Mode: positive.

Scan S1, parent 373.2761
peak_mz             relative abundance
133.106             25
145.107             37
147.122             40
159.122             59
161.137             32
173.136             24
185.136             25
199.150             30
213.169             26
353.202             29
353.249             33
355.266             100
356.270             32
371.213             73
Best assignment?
Mass differences fit H2O to 355.266. The ion is C24H37O3+. Much of the strong signal is not assigned to this ion. Observed at 4.9 min.

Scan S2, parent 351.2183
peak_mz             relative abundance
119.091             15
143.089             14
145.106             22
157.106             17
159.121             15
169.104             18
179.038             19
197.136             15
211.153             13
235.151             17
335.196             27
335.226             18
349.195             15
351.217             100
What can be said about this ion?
Tentative composition C20H31O5+. Observed at 5.3 min.

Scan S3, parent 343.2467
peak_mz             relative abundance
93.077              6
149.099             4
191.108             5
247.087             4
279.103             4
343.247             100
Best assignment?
Tentative composition C19H35O5+. This scan alone may not settle the call. Observed at 6.5 min.

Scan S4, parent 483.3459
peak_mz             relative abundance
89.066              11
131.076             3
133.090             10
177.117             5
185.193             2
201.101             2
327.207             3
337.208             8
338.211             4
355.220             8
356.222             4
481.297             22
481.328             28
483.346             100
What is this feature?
Tentative composition C29H48NaO4+. This spectrum alone may not be enough to confirm it. Observed at 6.8 min.

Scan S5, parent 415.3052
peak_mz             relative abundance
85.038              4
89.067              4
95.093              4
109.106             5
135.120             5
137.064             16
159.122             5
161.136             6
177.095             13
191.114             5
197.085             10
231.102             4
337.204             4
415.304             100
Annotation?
No confident formula. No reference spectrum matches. Observed at 7.0 min.

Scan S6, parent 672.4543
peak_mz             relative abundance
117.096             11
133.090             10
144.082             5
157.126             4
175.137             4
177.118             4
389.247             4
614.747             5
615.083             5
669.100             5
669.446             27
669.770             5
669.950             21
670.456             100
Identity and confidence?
Tentative composition C32H66NO13+. This spectrum alone may not be enough to confirm it. Much of the strong signal is not assigned to this ion. Observed at 8.9 min.

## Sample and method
Organism: Mus musculus
MS platform: impact
Sample metadata: extract: 50% methanol; health: Chagas disease (infected); material: feces; method: LC-MS C18 positive ESI, maXis Impact; infection phase: post; time: day 24 post-infection; treatment: Trypanosoma cruzi infection (CL+Luc); latitude and longitude as deposited: 32.84 N, 117.26 W
Keywords: Chagas, fecal, Trypanosoma cruzi
